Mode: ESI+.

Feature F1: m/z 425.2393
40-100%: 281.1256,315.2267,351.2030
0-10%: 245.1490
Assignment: Tentative formulas, best first: C25H33N2O4+ 0.45; C21H39NaO5P+ 0.14. It comes off at 18.7 min.

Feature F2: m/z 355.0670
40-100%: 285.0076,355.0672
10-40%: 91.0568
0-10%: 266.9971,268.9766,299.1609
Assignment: Likely siloxane background ion. Estimated probability 0.95. It comes off at 18.2 min.

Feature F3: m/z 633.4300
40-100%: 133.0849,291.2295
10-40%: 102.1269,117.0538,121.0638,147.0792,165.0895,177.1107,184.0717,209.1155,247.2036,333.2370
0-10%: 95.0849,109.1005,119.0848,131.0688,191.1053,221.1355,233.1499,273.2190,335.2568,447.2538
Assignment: Ion formula probably C32H61N2O10+. Estimated probability 0.57. It comes off at 18.5 min.
Peak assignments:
447.2538 C22H39O9+ (C10H22N2O lost)
335.2568 C21H35O3+
333.2370 C16H33N2O5+
291.2295 C19H31O2+
273.2190 C19H29O+
247.2036 C17H27O+
209.1155 C12H17O3+
191.1053 C12H15O2+
184.0717 C9H12O4+•
177.1107 C8H17O4+
165.0895 C10H13O2+
147.0792 C10H11O+
133.0849 C6H13O3+
131.0688 C6H11O3+
121.0638 C8H9O+
119.0848 C9H11+
117.0538 C5H9O3+
109.1005 C8H13+
102.1269 C6H16N+
95.0849 C7H11+
Candidates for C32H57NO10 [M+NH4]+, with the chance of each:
18% CCCCCCCCCc1ccc(OCCOCCOCCOCCOCCOCCOCCOCCOC(N)=O)cc1 (in silico)
82% something else

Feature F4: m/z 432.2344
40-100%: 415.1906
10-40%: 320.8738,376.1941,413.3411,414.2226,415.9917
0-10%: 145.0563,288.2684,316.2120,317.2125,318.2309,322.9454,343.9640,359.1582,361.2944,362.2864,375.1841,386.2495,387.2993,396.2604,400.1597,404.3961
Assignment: Ion formula probably C24H34NO6+. A better scan would help confirm this. It comes off at 18.0 min.

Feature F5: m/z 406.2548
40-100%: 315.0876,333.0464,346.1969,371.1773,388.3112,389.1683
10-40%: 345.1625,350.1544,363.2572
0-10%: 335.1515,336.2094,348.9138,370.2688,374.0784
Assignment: Ion formula probably C23H36NO5+. A better scan would help confirm this. Some main peaks are unassigned, so the spectrum may be mixed. It comes off at 17.7 min.

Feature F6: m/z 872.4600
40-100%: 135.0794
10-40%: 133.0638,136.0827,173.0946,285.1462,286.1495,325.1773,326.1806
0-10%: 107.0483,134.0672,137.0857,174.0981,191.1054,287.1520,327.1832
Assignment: Ion formula probably C54H64NO9+. What was isolated is the M+2 isotope of that ion. Estimated probability 0.58. It comes off at 17.7 min.

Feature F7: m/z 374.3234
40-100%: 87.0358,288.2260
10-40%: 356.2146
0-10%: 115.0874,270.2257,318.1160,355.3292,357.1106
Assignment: Ion formula C21H44NO4+; adduct and structure open. A better scan would help confirm this. Some main peaks are unassigned, so the spectrum may be mixed. It comes off at 17.9 min.

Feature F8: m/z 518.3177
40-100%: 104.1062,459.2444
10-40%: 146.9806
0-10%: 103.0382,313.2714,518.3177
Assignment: Probably LPC 16:0, C24H50NO7P, as [M+Na]+. Estimated probability 0.73. It comes off at 17.9 min.
Peak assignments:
518.3177 C24H50NNaO7P+ precursor
459.2444 C21H41NaO7P+ (C3H9N lost)
313.2714 C19H37O3+
146.9806 C2H5NaO4P+
104.1062 C5H14NO+

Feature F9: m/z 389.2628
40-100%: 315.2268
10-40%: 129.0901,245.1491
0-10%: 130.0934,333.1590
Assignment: Fragments with one fitting formula: 129.0901 C7H13O2+. Tentative formulas, best first: C22H38NaO4+ 0.16. It comes off at 18.1 min.

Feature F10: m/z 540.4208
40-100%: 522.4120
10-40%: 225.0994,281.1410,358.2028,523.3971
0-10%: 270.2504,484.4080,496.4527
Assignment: Ion formula probably C31H58NO6+. Estimated probability 0.76. It comes off at 18.4 min.
Peak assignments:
523.3971 C31H55O6+ (NH3 lost)
522.4120 C31H56NO5+ (H2O lost)

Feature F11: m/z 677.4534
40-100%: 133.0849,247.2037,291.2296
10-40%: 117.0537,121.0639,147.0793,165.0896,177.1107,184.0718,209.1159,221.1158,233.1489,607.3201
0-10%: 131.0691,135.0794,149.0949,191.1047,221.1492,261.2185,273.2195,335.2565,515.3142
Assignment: Fragments with one fitting formula: 149.0949 C10H13O+, 135.0794 C9H11O+, 133.0849 C6H13O3+, 131.0691 C6H11O3+, 121.0639 C8H9O+, 117.0537 C5H9O3+. Commonly read as 133.0849 (polyethylene glycol unit), though other structures fit. Tentative formulas, best first: C37H66NaO9+ 0.24; C34H65N2O11+ 0.14. It comes off at 17.8 min.

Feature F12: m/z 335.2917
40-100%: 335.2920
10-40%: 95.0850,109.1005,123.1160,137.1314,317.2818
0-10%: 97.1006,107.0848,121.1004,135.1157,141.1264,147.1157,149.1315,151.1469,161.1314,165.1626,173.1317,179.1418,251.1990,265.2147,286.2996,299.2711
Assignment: C22H39O2+; most likely C22H38O2 as [M+H]+. No structure assigned. Estimated probability 0.85. It comes off at 18.7 min.
Peak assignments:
335.2920 C22H39O2+ precursor
317.2818 C22H37O+ (H2O lost)
299.2711 C22H35+ (2 H2O lost)
265.2147 C17H29O2+ (C5H10 lost)
251.1990 C16H27O2+ (C6H12 lost)
179.1418 C12H19O+ (C10H20O lost)
173.1317 C13H17+ (C9H22O2 lost)
165.1626 C12H21+ (C10H18O2 lost)
161.1314 C12H17+ (C10H22O2 lost)
151.1469 C11H19+ (C11H20O2 lost)
149.1315 C11H17+ (C11H22O2 lost)
147.1157 C11H15+ (C11H24O2 lost)
141.1264 C9H17O+ (C13H22O lost)
137.1314 C10H17+ (C12H22O2 lost)
135.1157 C10H15+
123.1160 C9H15+
121.1004 C9H13+
109.1005 C8H13+
107.0848 C8H11+
97.1006 C7H13+
95.0850 C7H11+

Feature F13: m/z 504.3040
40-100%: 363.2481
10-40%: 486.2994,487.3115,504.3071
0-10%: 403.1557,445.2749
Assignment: Ion formula C25H47NO7P+; adduct and structure open. A better scan would help confirm this. It comes off at 18.0 min.

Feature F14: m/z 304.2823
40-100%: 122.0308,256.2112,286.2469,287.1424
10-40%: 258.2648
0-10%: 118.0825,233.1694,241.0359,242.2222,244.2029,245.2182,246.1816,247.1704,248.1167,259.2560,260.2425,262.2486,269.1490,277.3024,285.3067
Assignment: Ion formula probably C17H38NO3+. It comes off at 18.2 min.

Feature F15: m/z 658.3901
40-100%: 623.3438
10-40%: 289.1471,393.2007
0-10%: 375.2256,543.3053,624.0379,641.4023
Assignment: Ion formula C37H56NO9+; adduct and structure open. A better scan would help confirm this. It comes off at 18.6 min.

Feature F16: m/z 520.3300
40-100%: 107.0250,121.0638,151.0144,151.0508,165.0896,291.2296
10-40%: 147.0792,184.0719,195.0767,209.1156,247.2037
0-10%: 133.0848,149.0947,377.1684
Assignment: Fragments with one fitting formula: 133.0848 C6H13O3+, 121.0638 C8H9O+. It comes off at 18.7 min.

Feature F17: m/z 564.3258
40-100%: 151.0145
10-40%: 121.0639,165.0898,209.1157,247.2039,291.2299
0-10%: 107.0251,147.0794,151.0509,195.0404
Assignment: Tentative formulas, best first: C27H51NO9P+ 0.75. The first would be C27H50NO9P as [M+H]+. Assuming C27H51NO9P+: fragment formulas: 291.2299 C19H31O2+, 247.2039 C17H27O+, 209.1157 C12H17O3+, 195.0404 C6H12O5P+, 165.0898 C10H13O2+, 151.0145 C4H8O4P+, 147.0794 C10H11O+, 121.0639 C8H9O+. It comes off at 17.8 min.

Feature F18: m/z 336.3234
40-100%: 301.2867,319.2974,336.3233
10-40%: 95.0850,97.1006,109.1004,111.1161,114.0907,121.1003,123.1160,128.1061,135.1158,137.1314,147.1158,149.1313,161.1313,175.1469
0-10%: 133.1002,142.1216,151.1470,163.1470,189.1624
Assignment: A weak lead: FA 22:2 amide, C22H41NO, [M+H]+. Estimated probability 0.81. It comes off at 18.6 min.
Peak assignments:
336.3233 C22H42NO+ precursor
319.2974 C22H39O+ (NH3 lost)
301.2867 C22H37+ (H2O + NH3 lost)
175.1469 C13H19+ (C9H23NO lost)
163.1470 C12H19+ (C10H23NO lost)
161.1313 C12H17+ (C10H25NO lost)
151.1470 C11H19+ (C11H23NO lost)
149.1313 C11H17+ (C11H25NO lost)
147.1158 C11H15+ (C11H27NO lost)
142.1216 C8H16NO+ (C14H26 lost)
137.1314 C10H17+ (C12H25NO lost)
135.1158 C10H15+
133.1002 C10H13+
128.1061 C7H14NO+
123.1160 C9H15+
121.1003 C9H13+
114.0907 C6H12NO+
111.1161 C8H15+
109.1004 C8H13+
97.1006 C7H13+
95.0850 C7H11+

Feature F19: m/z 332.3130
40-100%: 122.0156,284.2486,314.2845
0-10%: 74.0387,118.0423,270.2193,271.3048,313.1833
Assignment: Ion formula C19H42NO3+; adduct and structure open. A better scan would help confirm this. It comes off at 18.4 min.

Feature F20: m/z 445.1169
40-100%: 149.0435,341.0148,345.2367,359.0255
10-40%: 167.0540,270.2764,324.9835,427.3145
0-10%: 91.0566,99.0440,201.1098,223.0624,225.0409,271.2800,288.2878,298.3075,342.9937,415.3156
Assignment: Likely siloxane background ion. Estimated probability 0.95. It comes off at 18.3 min.

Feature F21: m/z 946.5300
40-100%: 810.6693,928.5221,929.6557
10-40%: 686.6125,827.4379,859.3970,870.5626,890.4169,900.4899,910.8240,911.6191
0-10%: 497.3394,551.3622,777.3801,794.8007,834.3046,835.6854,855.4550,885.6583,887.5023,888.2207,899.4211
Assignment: Ion formula probably C47H80NO18+. It comes off at 18.6 min.

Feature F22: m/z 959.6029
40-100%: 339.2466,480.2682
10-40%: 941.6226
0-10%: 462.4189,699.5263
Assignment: Probably LPE 18:1, C23H46NO7P, as [2M+H]+. This ion alone may not settle the call. Estimated probability 0.70. It comes off at 18.4 min.
Peak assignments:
699.5263 C40H76O7P+
480.2682 C22H43NO8P+
339.2466 C15H35N2O6+

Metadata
Organism: Homo sapiens
Instrument: LTQ Orbitrap Velos
Preparation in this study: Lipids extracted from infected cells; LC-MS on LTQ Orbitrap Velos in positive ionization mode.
Time: 24 h post-infection
Dose: MOI 5
Method: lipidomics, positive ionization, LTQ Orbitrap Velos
Material: cells
Strain: 2B4
Treatment: icSARS-CoV infection
Dataset: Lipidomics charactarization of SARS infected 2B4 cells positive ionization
